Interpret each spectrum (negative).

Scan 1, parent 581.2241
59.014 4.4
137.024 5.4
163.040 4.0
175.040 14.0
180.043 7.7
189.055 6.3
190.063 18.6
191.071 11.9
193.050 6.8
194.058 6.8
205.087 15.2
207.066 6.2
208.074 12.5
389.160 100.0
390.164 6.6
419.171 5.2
[M-H]- of C28H38O13; a weak lead is Tortoside B (Manglieside E), COc1cc(C2OCC(Cc3cc(OC)c(OC4OC(CO)C(O)C(O)C4O)c(OC)c3)C2CO)cc(OC)c1O or something close to it. (p = 0.51). Energy setting: 27.5.
Assigned peaks: 59.014: C2H3O2- | 137.024: C7H5O3- | 163.040: C9H7O3- | 175.040: C10H7O3- | 189.055: C11H9O3- | 190.063: C11H10O3-• | 191.071: C11H11O3- | 193.050: C10H9O4- | 205.087: C12H13O3- | 207.066: C11H11O4- | 208.074: C11H12O4-• | 389.160: C21H25O7- | 419.171: C22H27O8-

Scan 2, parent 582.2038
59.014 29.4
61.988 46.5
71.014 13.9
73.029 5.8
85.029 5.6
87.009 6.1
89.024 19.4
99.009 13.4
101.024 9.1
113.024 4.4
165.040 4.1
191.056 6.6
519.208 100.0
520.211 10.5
Low-mass fragments fit 101.024 C4H5O3-, 99.009 C4H3O3-, 89.024 C3H5O3-, 87.009 C3H3O3-, 85.029 C4H5O2-, 73.029 C3H5O2-, 71.014 C3H3O2-, 59.014 C2H3O2-. Commonly read as 89.024 (lactate), though other structures fit. Formula: undetermined. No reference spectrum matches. Energy setting: 27.5.

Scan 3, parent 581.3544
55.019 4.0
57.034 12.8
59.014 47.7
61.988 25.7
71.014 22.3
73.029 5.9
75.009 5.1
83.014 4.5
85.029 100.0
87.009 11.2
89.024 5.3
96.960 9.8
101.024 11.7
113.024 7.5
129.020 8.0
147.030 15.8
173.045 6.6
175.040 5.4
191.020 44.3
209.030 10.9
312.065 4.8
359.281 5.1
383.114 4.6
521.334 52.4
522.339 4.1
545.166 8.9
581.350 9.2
Tentative composition C28H53O12-. (p = 0.89). Energy setting: 27.5.
Assigned peaks: 55.019: C3H3O- | 57.034: C3H5O- | 59.014: C2H3O2- | 71.014: C3H3O2- | 73.029: C3H5O2- | 75.009: C2H3O3- | 83.014: C4H3O2- | 85.029: C4H5O2- | 87.009: C3H3O3- | 89.024: C3H5O3- | 101.024: C4H5O3- | 113.024: C5H5O3- | 129.020: C5H5O4- | 147.030: C5H7O5- | 173.045: C7H9O5- | 175.040: C10H7O3- | 191.020: C6H7O7- | 209.030: C6H9O8- | 359.281: C20H39O5- | 521.334: C26H49O10- loss of C2H4O2 | 581.350: precursor

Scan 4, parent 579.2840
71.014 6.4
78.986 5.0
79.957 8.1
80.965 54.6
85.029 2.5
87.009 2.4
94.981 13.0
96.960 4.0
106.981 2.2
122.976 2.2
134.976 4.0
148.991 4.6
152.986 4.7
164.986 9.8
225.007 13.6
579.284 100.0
Likely the lipid SQMG 18:2 (C27H48O11S, [M-H]-). (p = 0.85). Energy setting: 27.5.
Assigned peaks: 71.014: C3H3O2- | 78.986: CH3O2S- | 80.965: HO3S- | 85.029: C4H5O2- | 87.009: C3H3O3- | 94.981: CH3O3S- | 96.960: HO4S- | 106.981: C2H3O3S- | 122.976: C2H3O4S- | 134.976: C3H3O4S- | 148.991: C4H5O4S- | 152.986: C3H5O5S- | 164.986: C4H5O5S- | 225.007: C6H9O7S- | 579.284: precursor

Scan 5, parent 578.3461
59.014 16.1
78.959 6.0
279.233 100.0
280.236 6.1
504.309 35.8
A weak lead: LPC 18:2, C26H50NO7P, [M+CH3COO]-. (p = 0.50). Energy setting: 27.5.
Assigned peaks: 59.014: C2H3O2- | 78.959: O3P- | 279.233: C18H31O2- | 504.309: C25H47NO7P- loss of C3H6O2

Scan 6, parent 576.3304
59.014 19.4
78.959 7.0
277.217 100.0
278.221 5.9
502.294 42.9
Ion C28H51NO9P-, likely [M+CH3COO]- of C26H48NO7P; structure open. Likely class: Glycerophospholipids. (p = 0.85). Energy setting: 27.5.
Assigned peaks: 59.014: C2H3O2- | 78.959: O3P- | 277.217: C18H29O2- | 502.294: C25H45NO7P- loss of C3H6O2

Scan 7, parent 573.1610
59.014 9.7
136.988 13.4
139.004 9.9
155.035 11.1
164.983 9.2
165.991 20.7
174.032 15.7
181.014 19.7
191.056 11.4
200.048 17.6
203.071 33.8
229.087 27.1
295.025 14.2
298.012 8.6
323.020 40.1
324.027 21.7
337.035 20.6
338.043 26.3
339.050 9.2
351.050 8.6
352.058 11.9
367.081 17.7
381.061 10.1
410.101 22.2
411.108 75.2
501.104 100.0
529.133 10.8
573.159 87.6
Tentative composition C28H29O13-. (p = 0.80). Energy setting: 27.5.
Assigned peaks: 59.014: C2H3O2- | 155.035: C7H7O4- | 174.032: C10H6O3-• | 181.014: C8H5O5- | 191.056: C7H11O6- | 200.048: C12H8O3-• | 203.071: C12H11O3- | 229.087: C14H13O3- | 338.043: C18H10O7-• | 410.101: C22H18O8-• | 411.108: C22H19O8- | 501.104: C24H21O12- loss of C4H8O | 573.159: precursor

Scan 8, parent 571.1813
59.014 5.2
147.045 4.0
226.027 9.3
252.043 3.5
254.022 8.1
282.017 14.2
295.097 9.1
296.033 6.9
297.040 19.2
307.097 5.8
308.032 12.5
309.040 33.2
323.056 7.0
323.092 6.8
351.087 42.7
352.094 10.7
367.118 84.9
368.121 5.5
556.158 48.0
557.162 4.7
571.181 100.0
Tentative composition C29H31O12-. (p = 0.58). Energy setting: 27.5.
Assigned peaks: 59.014: C2H3O2- | 147.045: C9H7O2- | 295.097: C18H15O4- | 297.040: C16H9O6- | 309.040: C17H9O6- | 323.056: C18H11O6- | 323.092: C19H15O5- | 351.087: C20H15O6- | 367.118: C21H19O6- | 556.158: C28H28O12-• | 571.181: precursor
Possible structures for C29H32O12 [M-H]- (probability): 0.21 COc1ccc(-c2oc3c(CC=C(C)C)c(OC4OC(CO)C(O)C(O)C4O)cc(O)c3c(=O)c2OC(C)=O)cc1 | 0.79 other
